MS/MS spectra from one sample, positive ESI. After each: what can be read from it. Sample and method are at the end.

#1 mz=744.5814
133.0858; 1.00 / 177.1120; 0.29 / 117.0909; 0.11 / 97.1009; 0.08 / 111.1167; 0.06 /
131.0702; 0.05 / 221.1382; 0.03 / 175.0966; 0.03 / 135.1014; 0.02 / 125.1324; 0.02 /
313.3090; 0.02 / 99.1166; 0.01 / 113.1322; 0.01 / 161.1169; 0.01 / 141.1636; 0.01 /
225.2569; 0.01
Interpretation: [M+NH4]+ of C38H78O12; a weak lead is CCCCCCCCCCCCCCCCOCCOCCOCCOCCOCCOCCOCCOCCOCCOCCOCCO or something close to it. Likely class: Organooxygen compounds. (p = 0.62). Observed at 9.8 min.
Peak formulas, by exact mass: 97.1009: C7H13+; 111.1167: C8H15+; 117.0909: C6H13O2+; 131.0702: C6H11O3+; 133.0858: C6H13O3+; 177.1120: C8H17O4+
Possible structures for C38H78O12 [M+NH4]+ (probability): CCCCCCCCCCCCCCCCOCCOCCOCCOCCOCCOCCOCCOCCOCCOCCOCCO (62%); not listed (38%)

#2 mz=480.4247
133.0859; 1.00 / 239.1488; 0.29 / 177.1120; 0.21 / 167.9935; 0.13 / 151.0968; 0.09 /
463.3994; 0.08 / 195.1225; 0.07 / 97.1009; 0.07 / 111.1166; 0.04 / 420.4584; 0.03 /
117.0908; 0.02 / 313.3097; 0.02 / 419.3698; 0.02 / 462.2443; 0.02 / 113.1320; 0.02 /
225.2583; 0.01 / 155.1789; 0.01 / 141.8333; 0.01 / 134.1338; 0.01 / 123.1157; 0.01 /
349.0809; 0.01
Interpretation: [M+NH4]+ of C26H54O6; a weak lead is 2-[2-[2-[2-(2-hexadecoxyethoxy)ethoxy]ethoxy]ethoxy]ethanol, CCCCCCCCCCCCCCCCOCCOCCOCCOCCOCCO or something close to it. Likely class: Organooxygen compounds. (p = 0.52). Observed at 11.1 min.
Peak formulas, by exact mass: 97.1009: C7H13+; 111.1166: C8H15+; 151.0968: C6H15O4+; 195.1225: C8H19O5+; 239.1488: C10H23O6+; 463.3994: C26H55O6+
Possible structures for C26H54O6 [M+NH4]+ (probability): 2-[2-[2-[2-(2-hexadecoxyethoxy)ethoxy]ethoxy]ethoxy]ethanol, CCCCCCCCCCCCCCCCOCCOCCOCCOCCOCCO (52%); not listed (48%)

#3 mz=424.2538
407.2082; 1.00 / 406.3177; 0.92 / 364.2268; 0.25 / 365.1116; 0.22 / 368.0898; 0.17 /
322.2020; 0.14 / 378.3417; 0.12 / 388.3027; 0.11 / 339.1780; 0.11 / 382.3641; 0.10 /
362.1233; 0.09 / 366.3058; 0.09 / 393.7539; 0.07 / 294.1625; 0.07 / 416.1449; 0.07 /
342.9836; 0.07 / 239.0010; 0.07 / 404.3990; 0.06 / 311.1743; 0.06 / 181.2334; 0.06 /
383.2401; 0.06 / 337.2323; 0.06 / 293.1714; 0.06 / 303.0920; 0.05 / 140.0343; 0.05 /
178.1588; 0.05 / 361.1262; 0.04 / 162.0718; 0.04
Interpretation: Tentative composition C20H42NO4S2+. Another ion of the same compound would help confirm this. Some main peaks are unassigned, so the spectrum may be mixed. Observed at 11.4 min.

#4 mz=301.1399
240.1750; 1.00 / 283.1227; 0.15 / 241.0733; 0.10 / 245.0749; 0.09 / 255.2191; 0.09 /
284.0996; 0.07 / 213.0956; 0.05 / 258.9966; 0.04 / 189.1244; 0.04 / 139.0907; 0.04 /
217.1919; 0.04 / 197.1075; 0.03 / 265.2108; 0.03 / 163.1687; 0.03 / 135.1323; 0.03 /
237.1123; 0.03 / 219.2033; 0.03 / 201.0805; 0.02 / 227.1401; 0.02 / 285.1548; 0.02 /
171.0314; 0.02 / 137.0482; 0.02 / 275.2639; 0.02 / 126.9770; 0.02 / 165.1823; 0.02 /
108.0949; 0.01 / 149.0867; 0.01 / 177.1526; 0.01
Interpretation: Tentative composition C16H22NaO4+. Another ion of the same compound would help confirm this. Observed at 10.3 min.

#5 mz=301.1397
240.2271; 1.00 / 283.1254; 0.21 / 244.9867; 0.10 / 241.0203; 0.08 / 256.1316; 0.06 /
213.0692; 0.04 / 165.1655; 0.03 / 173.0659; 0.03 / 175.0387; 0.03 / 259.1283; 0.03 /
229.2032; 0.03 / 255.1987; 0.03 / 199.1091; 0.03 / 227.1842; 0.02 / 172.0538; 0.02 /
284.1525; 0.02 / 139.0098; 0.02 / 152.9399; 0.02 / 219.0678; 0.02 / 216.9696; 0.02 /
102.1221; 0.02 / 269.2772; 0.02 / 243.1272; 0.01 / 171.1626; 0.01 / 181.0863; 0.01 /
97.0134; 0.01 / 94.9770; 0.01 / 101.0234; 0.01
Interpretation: Tentative composition C16H22NaO4+. Another ion of the same compound would help confirm this. Observed at 9.8 min.

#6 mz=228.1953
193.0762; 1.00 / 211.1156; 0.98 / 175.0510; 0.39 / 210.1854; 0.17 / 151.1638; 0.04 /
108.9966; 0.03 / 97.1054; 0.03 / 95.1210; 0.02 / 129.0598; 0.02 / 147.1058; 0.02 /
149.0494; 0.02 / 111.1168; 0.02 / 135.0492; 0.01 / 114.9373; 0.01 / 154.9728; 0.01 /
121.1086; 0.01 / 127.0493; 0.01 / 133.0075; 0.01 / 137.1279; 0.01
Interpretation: Tentative composition C13H26NO2+. Some main peaks are unassigned, so the spectrum may be mixed. Observed at 10.4 min.

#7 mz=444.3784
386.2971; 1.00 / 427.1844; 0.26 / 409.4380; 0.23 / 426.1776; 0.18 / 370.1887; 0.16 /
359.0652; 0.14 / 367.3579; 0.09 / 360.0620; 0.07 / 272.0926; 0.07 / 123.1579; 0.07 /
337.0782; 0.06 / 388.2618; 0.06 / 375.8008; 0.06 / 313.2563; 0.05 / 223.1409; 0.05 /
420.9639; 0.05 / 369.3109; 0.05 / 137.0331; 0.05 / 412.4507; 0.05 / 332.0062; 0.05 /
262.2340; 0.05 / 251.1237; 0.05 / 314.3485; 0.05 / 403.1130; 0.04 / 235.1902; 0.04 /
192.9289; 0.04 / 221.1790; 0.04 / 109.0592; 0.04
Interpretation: Tentative composition C24H50N3O4+. This scan alone may not settle the call. Some main peaks are unassigned, so the spectrum may be mixed. Observed at 9.9 min.

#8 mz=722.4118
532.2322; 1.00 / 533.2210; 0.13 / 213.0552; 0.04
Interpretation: [M+Na]+ of C42H57N3O6; best candidate, uncertain: Antioxidant TH-1790, Cc1cc(C(C)(C)C)c(O)c(C)c1Cn1c(=O)n(Cc2c(C)cc(C(C)(C)C)c(O)c2C)c(=O)n(Cc2c(C)cc(C(C)(C)C)c(O)c2C)c1=O. This scan alone may not settle the call. (p = 0.53). Observed at 10.5 min.
Possible structures for C42H57N3O6 [M+Na]+ (probability): Antioxidant TH-1790, Cc1cc(C(C)(C)C)c(O)c(C)c1Cn1c(=O)n(Cc2c(C)cc(C(C)(C)C)c(O)c2C)c(=O)n(Cc2c(C)cc(C(C)(C)C)c(O)c2C)c1=O (53%); CCc1cc(Cn2c(=O)n(Cc3cc(CC)c(O)c(C(C)(C)C)c3)c(=O)n(Cc3cc(CC)c(O)c(C(C)(C)C)c3)c2=O)cc(C(C)(C)C)c1O (3%); CC(C)c1cc(Cn2c(=O)n(Cc3cc(C(C)C)c(O)c(C(C)C)c3)c(=O)n(Cc3cc(C(C)C)c(O)c(C(C)C)c3)c2=O)cc(C(C)C)c1O (3%); not listed (41%)

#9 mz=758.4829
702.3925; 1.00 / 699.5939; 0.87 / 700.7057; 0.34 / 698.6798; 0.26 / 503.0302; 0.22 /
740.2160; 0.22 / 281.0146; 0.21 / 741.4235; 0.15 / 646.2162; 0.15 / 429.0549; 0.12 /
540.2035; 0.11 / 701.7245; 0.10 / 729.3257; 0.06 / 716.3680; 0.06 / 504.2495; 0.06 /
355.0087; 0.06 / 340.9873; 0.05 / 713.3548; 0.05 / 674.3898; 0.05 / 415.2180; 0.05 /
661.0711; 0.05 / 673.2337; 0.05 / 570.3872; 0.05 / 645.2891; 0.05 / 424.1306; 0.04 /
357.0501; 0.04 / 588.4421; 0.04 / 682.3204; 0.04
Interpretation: Tentative composition C44H64N5O6+. Another ion of the same compound would help confirm this. Some main peaks are unassigned, so the spectrum may be mixed. Observed at 10.5 min.

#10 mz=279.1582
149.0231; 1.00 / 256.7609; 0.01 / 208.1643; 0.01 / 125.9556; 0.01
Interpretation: Ion C16H23O4+, likely [M+H]+ of C16H22O4; structure open. Likely class: Benzene and substituted derivatives. (p = 0.78). Observed at 9.8 min.
Peak formulas, by exact mass: 149.0231: C8H5O3+
Possible structures for C16H22O4 [M+H]+ (probability): Dibutyl phthalate, CCCCOC(=O)c1ccccc1C(=O)OCCCC (30%); Diisobutyl phthalate, CC(C)COC(=O)c1ccccc1C(=O)OCC(C)C (6%); Octyl hydrogen phthalate, CCCCCCCCOC(=O)c1ccccc1C(=O)O (5%); not listed (59%)

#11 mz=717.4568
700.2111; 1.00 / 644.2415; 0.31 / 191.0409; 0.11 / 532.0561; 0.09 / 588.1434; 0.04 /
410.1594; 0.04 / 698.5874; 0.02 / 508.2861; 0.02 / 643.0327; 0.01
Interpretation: Tentative composition C42H61N4O6+. This scan alone may not settle the call. Some main peaks are unassigned, so the spectrum may be mixed. Observed at 10.5 min.

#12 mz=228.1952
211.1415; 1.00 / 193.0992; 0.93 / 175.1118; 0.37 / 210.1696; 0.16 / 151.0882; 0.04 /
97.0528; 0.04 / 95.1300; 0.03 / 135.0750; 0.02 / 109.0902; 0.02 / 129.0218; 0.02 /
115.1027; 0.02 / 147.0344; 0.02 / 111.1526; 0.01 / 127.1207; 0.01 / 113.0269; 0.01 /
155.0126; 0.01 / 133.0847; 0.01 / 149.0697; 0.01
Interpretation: Composition C13H26NO2+; not identified further. This scan alone may not settle the call. Some main peaks are unassigned, so the spectrum may be mixed. Observed at 9.7 min.

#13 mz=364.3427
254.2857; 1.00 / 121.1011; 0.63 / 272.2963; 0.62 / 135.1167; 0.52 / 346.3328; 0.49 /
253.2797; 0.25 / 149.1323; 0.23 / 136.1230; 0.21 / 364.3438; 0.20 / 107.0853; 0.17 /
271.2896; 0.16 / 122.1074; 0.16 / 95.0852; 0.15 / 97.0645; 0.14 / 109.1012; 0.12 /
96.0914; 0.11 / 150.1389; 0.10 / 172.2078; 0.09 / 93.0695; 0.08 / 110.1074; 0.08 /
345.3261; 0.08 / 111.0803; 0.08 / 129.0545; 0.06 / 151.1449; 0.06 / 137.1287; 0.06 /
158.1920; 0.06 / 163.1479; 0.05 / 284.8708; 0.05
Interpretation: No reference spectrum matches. No confident formula. Mass differences fit H2O to 346.3328. Small ions: 163.1479 C12H19+, 149.1323 C11H17+, 135.1167 C10H15+, 129.0545 C6H9O3+, 121.1011 C9H13+, 111.0803 C7H11O+, 109.1012 C8H13+, 107.0853 C8H11+, 97.0645 C6H9O+, 95.0852 C7H11+, 93.0695 C7H9+. Observed at 9.8 min.

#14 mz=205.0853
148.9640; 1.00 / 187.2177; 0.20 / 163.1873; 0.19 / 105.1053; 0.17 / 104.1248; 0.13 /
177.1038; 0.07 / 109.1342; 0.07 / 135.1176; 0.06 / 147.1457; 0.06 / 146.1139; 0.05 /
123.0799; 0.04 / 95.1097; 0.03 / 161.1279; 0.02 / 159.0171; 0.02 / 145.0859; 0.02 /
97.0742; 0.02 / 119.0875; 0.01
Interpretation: Tentative composition C12H13O3+. This scan alone may not settle the call. Some main peaks are unassigned, so the spectrum may be mixed. Observed at 10.9 min.

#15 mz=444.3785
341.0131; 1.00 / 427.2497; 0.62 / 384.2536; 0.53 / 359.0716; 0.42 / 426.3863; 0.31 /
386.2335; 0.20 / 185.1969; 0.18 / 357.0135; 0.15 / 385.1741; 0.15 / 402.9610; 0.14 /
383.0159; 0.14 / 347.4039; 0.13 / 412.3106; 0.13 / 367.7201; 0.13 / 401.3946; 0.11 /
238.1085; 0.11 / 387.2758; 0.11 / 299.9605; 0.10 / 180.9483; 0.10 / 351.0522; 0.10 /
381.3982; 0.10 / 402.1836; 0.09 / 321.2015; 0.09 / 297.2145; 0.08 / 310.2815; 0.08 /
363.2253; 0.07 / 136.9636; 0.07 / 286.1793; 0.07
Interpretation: Reads as siloxane background ion. This scan alone may not settle the call. (p = 0.93). Observed at 10.2 min.

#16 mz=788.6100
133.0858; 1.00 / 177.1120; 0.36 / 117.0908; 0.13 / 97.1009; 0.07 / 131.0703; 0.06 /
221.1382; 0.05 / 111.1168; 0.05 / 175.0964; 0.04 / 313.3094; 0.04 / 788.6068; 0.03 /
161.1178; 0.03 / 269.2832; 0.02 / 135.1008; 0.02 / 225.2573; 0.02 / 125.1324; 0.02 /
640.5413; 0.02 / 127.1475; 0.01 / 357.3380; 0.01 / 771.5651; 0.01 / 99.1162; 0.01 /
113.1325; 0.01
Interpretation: [M+NH4]+ of C40H82O13; a weak lead is CCCCCCCCCCCCCCCCOCCOCCOCCOCCOCCOCCOCCOCCOCCOCCOCCOCCO or something close to it. Likely class: Organooxygen compounds. (p = 0.58). Observed at 9.8 min.
Peak formulas, by exact mass: 97.1009: C7H13+; 111.1168: C8H15+; 117.0908: C6H13O2+; 131.0703: C6H11O3+; 133.0858: C6H13O3+; 177.1120: C8H17O4+; 221.1382: C10H21O5+; 788.6068: precursor
Possible structures for C40H82O13 [M+NH4]+ (probability): CCCCCCCCCCCCCCCCOCCOCCOCCOCCOCCOCCOCCOCCOCCOCCOCCOCCO (58%); CCCCCCCCC(CCCCCC)COCCOCCOCCOCCOCCOCCOCCOCCOCCOCCOCCOCCO (4%); not listed (38%)

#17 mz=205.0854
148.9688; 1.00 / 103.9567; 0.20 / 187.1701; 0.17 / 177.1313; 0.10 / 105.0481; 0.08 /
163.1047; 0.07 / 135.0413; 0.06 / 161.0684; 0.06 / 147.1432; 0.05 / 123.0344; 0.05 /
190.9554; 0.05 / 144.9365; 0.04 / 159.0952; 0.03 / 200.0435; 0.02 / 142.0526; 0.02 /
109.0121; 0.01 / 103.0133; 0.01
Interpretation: Tentative composition C12H13O3+. This scan alone may not settle the call. Some main peaks are unassigned, so the spectrum may be mixed. Observed at 10.1 min.

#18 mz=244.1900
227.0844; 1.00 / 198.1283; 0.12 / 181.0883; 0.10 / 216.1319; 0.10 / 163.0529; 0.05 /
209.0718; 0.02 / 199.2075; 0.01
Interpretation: Tentative composition C13H26NO3+. Some main peaks are unassigned, so the spectrum may be mixed. Observed at 10.3 min.

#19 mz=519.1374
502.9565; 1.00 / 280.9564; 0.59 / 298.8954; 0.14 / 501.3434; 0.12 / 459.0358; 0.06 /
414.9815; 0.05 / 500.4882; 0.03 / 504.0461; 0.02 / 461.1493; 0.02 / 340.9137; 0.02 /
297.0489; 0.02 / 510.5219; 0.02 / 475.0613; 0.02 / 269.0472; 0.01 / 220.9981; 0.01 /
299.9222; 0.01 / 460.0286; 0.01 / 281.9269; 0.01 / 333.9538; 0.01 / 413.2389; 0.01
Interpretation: Reads as siloxane background ion. This scan alone may not settle the call. (p = 0.93). Observed at 11.2 min.

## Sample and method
Sample origin: Homo sapiens
MS platform: LTQ Velos ETD
Study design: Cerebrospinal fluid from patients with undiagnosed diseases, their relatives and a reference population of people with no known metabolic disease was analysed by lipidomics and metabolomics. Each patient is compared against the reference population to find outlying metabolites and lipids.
Method: LC-MS/MS lipidomics, positive mode
Clinical group: undiagnosed disease patient or relative
Material: cerebrospinal fluid
Project: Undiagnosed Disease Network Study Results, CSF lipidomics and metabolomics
